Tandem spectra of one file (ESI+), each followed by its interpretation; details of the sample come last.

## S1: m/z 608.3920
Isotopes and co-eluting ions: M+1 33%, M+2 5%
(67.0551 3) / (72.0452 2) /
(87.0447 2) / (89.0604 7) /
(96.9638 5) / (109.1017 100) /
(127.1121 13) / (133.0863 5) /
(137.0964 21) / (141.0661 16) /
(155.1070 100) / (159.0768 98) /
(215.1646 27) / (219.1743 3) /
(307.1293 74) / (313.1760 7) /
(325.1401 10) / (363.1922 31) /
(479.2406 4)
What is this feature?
Candidate ion formulas, none certain: C32H54N3O8+, score 0.86. If C32H54N3O8+: assigned ions: 363.1922 C19H27N2O5+, 325.1401 C15H21N2O6+, 313.1760 C15H25N2O5+, 307.1293 C15H19N2O5+, 215.1646 C12H23O3+, 159.0768 C6H11N2O3+, 155.1070 C9H15O2+, 141.0661 C6H9N2O2+, 137.0964 C9H13O+, 127.1121 C8H15O+, 109.1017 C8H13+. Eluted at 109 s. Energy setting: 27.5.

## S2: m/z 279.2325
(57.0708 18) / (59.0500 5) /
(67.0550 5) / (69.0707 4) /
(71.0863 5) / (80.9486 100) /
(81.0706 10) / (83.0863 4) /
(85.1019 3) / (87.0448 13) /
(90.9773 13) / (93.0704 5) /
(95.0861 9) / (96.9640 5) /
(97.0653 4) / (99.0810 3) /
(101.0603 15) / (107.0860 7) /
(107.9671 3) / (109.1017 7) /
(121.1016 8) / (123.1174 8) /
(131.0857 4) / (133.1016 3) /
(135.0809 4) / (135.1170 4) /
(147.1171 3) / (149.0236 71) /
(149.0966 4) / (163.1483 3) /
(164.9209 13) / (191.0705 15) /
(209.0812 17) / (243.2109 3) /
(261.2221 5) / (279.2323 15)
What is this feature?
Best ion formula, uncertain: C18H31O2+. This scan alone may not settle the call. Some main peaks are unassigned, so the spectrum may be mixed. The spectrum may be mixed. Eluted at 104 s. Energy setting: 27.5.

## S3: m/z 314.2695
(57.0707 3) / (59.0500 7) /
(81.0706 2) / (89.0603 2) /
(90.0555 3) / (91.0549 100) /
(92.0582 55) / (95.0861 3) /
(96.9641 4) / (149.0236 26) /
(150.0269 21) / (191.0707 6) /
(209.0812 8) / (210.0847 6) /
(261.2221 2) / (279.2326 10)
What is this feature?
Composition C18H36NO3+; not identified further. This scan alone may not settle the call. Confidence 0.98. The spectrum may be mixed. Eluted at 104 s. Energy setting: 27.5.
Assigned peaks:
- 59.0500 C3H7O+
- 91.0549 C7H7+
- 279.2326 C18H31O2+

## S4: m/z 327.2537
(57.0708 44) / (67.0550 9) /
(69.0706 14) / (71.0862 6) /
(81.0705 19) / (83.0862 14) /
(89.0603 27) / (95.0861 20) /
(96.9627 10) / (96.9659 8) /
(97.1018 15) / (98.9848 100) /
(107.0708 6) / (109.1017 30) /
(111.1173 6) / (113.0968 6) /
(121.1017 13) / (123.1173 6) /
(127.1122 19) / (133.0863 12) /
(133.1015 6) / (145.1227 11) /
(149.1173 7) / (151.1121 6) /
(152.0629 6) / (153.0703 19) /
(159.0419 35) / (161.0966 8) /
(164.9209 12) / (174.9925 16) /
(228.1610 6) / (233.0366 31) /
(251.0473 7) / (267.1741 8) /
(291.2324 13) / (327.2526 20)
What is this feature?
Best ion formula, uncertain: C19H35O4+. May be an in-source fragment. Confidence 0.72. The spectrum may be mixed. Eluted at 104 s. Energy setting: 27.5.
Assigned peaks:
- 57.0708 C4H9+
- 67.0550 C5H7+
- 69.0706 C5H9+
- 71.0862 C5H11+
- 81.0705 C6H9+
- 83.0862 C6H11+
- 95.0861 C7H11+
- 97.1018 C7H13+
- 107.0708 C4H11O3+
- 109.1017 C8H13+
- 111.1173 C8H15+
- 113.0968 C7H13O+
- 121.1017 C9H13+
- 123.1173 C9H15+
- 127.1122 C8H15O+
- 133.1015 C10H13+
- 145.1227 C8H17O2+
- 149.1173 C7H17O3+
- 151.1121 C10H15O+
- 161.0966 C11H13O+
- 291.2324 C19H31O2+
- 327.2526 precursor

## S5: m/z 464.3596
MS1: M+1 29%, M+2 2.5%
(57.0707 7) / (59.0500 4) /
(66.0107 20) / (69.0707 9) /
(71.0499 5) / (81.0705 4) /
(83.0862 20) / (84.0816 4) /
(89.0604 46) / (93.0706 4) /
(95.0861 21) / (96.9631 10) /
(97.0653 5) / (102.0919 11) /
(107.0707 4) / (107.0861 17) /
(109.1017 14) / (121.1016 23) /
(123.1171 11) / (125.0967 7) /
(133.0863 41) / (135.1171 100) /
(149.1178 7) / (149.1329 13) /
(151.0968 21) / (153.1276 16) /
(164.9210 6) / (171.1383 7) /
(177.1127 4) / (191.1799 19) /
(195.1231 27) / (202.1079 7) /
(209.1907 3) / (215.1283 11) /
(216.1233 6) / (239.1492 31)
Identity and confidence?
Best ion formula, uncertain: C24H50NO7+. The call may need more than this one scan. Confidence 0.81. Eluted at 109 s. Energy setting: 27.5.
Assigned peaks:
- 57.0707 C4H9+
- 59.0500 C3H7O+
- 66.0107 C4H2O+•
- 69.0707 C5H9+
- 71.0499 C4H7O+
- 83.0862 C6H11+
- 93.0706 C7H9+
- 95.0861 C7H11+
- 97.0653 C6H9O+
- 107.0861 C8H11+
- 109.1017 C8H13+
- 121.1016 C9H13+
- 123.1171 C9H15+
- 125.0967 C8H13O+
- 135.1171 C10H15+
- 149.1178 C7H17O3+
- 149.1329 C11H17+
- 151.0968 C6H15O4+
- 153.1276 C10H17O+
- 171.1383 C10H19O2+
- 191.1799 C14H23+
- 195.1231 C8H19O5+
- 202.1079 C9H16NO4+
- 215.1283 C11H19O4+
- 216.1233 C10H18NO4+
- 239.1492 C10H23O6+
Chance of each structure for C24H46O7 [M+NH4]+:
- Tetraethylene glycol di(2-ethylhexanoate), CCCCC(CC)C(=O)OCCOCCOCCOCCOC(=O)C(CC)CCCC: 48%
- 2-[2-[2-(2-octanoyloxyethoxy)ethoxy]ethoxy]ethyl octanoate, CCCCCCCC(=O)OCCOCCOCCOCCOC(=O)CCCCCCC: 3%
- not listed: 49%

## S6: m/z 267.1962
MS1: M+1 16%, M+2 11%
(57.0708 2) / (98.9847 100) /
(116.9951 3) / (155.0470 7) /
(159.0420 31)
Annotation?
Best ion formula, uncertain: C16H27O3+. This scan alone may not settle the call. Some main peaks are unassigned, so the spectrum may be mixed. Eluted at 110 s. Energy setting: 27.5.

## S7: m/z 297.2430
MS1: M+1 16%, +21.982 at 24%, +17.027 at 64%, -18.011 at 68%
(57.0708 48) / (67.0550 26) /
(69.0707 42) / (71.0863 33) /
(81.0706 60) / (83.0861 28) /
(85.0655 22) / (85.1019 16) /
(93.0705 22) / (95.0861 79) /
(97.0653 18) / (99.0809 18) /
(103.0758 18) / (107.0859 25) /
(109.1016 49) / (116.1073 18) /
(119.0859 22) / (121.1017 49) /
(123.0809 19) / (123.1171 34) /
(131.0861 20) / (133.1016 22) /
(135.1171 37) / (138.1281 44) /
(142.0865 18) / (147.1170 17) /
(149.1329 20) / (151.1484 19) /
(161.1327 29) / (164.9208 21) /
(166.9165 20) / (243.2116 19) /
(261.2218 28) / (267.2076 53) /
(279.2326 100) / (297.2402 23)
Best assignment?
Losses from the precursor: H2O to 279.2326, 2 H2O to 261.2218, 3 H2O to 243.2116. Low-mass fragments fit 151.1484 C11H19+, 149.1329 C11H17+, 135.1171 C10H15+, 123.1171 C9H15+, 123.0809 C8H11O+, 121.1017 C9H13+, 109.1016 C8H13+, 107.0859 C8H11+, 103.0758 C5H11O2+, 99.0809 C6H11O+, 97.0653 C6H9O+, 95.0861 C7H11+, 93.0705 C7H9+, 85.1019 C6H13+, 85.0655 C5H9O+, 83.0861 C6H11+. Eluted at 103 s. Energy setting: 27.5.

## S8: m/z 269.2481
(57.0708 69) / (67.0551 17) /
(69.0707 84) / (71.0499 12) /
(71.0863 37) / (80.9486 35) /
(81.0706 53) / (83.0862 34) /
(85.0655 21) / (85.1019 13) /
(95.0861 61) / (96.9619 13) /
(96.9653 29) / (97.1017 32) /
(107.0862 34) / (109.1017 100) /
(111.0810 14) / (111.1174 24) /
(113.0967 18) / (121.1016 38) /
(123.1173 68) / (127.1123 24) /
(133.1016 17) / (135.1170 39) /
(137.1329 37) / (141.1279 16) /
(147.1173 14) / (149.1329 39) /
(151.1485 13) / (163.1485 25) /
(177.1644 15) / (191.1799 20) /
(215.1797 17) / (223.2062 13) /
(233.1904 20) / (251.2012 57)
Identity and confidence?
Likely formula C17H32O2 ([M+H]+, ion C17H33O2+). Confidence 0.84. The spectrum may be mixed. Eluted at 106 s. Energy setting: 27.5.
Assigned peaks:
- 57.0708 C4H9+
- 67.0551 C5H7+
- 69.0707 C5H9+
- 71.0499 C4H7O+
- 71.0863 C5H11+
- 81.0706 C6H9+
- 83.0862 C6H11+
- 85.0655 C5H9O+
- 85.1019 C6H13+
- 95.0861 C7H11+
- 97.1017 C7H13+
- 107.0862 C8H11+
- 109.1017 C8H13+
- 111.0810 C7H11O+
- 111.1174 C8H15+
- 113.0967 C7H13O+
- 121.1016 C9H13+
- 123.1173 C9H15+
- 127.1123 C8H15O+
- 133.1016 C10H13+
- 135.1170 C10H15+
- 137.1329 C10H17+
- 141.1279 C9H17O+
- 147.1173 C11H15+
- 151.1485 C11H19+
- 191.1799 C14H23+
- 223.2062 C15H27O+

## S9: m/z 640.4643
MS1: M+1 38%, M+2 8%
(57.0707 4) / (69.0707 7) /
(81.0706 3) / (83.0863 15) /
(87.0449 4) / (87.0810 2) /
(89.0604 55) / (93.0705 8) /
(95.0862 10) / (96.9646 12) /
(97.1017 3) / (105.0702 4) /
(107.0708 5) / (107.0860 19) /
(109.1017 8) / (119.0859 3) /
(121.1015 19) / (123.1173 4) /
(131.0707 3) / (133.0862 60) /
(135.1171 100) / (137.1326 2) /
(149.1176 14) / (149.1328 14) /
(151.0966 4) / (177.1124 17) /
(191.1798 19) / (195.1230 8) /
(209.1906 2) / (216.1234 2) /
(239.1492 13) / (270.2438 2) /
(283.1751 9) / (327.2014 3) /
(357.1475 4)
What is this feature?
Best ion formula, uncertain: C32H66NO11+. The call may need more than this one scan. Confidence 0.79. Eluted at 102 s. Energy setting: 27.5.
Assigned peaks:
- 69.0707 C5H9+
- 83.0863 C6H11+
- 89.0604 C4H9O2+
- 93.0705 C7H9+
- 95.0862 C7H11+
- 105.0702 C8H9+
- 107.0708 C4H11O3+
- 107.0860 C8H11+
- 109.1017 C8H13+
- 121.1015 C9H13+
- 133.0862 C6H13O3+
- 135.1171 C10H15+
- 149.1176 C7H17O3+
- 149.1328 C11H17+
- 177.1124 C8H17O4+
- 191.1798 C14H23+
- 195.1230 C8H19O5+
- 239.1492 C10H23O6+
- 283.1751 C12H27O7+

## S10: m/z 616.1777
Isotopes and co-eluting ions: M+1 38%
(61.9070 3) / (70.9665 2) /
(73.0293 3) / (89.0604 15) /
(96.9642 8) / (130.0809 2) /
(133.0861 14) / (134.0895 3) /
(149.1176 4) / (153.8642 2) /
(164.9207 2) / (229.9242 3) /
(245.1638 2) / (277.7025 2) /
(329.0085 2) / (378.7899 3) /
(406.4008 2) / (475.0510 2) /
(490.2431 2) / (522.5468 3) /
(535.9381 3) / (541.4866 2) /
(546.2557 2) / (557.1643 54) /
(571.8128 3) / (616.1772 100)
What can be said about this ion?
Low-mass fragments fit 149.1176 C7H17O3+, 133.0861 C6H13O3+, 89.0604 C4H9O2+. Eluted at 102 s. Energy setting: 27.5.

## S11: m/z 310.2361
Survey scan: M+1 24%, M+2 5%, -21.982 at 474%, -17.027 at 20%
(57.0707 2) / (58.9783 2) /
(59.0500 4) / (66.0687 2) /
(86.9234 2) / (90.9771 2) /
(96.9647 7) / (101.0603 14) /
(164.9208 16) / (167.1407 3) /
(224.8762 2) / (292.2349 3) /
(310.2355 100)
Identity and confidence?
Composition C16H33NNaO3+; not identified further. Another ion of the same compound would help confirm this. Eluted at 103 s. Energy setting: 27.5.

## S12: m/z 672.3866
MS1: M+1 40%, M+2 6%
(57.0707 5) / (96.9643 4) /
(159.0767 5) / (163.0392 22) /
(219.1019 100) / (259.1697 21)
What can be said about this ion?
Candidate ion formulas, none certain: C36H54N3O9+, score 0.43. Low-mass fragments fit 159.0767 C6H11N2O3+. Eluted at 103 s. Energy setting: 27.5.

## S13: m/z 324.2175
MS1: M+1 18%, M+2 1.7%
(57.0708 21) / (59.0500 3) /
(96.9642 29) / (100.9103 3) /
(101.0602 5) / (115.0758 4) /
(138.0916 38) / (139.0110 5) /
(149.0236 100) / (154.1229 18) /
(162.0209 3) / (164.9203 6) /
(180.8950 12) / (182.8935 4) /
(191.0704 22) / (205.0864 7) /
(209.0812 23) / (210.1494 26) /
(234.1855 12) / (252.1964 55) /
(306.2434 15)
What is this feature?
Best ion formula, uncertain: C18H30NO4+. Class: Benzene and substituted derivatives. Confidence 0.79. Eluted at 111 s. Energy setting: 27.5.
Assigned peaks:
- 57.0708 C4H9+
- 101.0602 C5H9O2+
- 115.0758 C6H11O2+
- 138.0916 C8H12NO+
- 149.0236 C8H5O3+
- 154.1229 C9H16NO+
- 209.0812 C11H13O4+
- 210.1494 C12H20NO2+
- 234.1855 C15H24NO+
- 252.1964 C15H26NO2+

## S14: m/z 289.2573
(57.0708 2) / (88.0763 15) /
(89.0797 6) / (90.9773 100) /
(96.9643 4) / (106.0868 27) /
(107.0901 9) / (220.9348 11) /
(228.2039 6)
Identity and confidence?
Composition C16H34NO3+; not identified further. The selected precursor is its M+1 isotope peak. The spectrum may be mixed. Eluted at 104 s. Energy setting: 27.5.

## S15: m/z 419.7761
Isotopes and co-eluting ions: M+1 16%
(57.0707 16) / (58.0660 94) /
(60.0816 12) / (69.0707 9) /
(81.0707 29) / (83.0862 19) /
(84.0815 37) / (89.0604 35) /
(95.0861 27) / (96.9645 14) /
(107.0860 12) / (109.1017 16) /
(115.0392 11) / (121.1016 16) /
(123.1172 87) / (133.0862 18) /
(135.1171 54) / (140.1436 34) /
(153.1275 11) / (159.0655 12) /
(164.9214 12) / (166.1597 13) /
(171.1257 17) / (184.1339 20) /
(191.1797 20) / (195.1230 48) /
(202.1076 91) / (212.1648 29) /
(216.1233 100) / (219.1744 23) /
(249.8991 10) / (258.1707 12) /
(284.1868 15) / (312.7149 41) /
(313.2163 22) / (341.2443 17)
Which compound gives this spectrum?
Low-mass fragments fit 166.1597 C11H20N+, 159.0655 C7H11O4+, 153.1275 C10H17O+, 140.1436 C9H18N+, 135.1171 C10H15+, 133.0862 C6H13O3+, 123.1172 C9H15+, 121.1016 C9H13+, 115.0392 C5H7O3+, 109.1017 C8H13+, 107.0860 C8H11+, 95.0861 C7H11+, 89.0604 C4H9O2+, 84.0815 C5H10N+, 83.0862 C6H11+. Eluted at 109 s. Energy setting: 27.5.

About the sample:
Species: Homo sapiens
Mass spectrometer: Thermo Q Exactive Orbitrap
Sample: material: adipose tissue; extract: acetonitrile phase (polar lipids); clinical group: healthy; sample source: Gluteal WAT; chromatography: Reversed phase; Thermo Accucore C18 (150 x 2.1mm,2.6um); extraction phase: ACN
Project: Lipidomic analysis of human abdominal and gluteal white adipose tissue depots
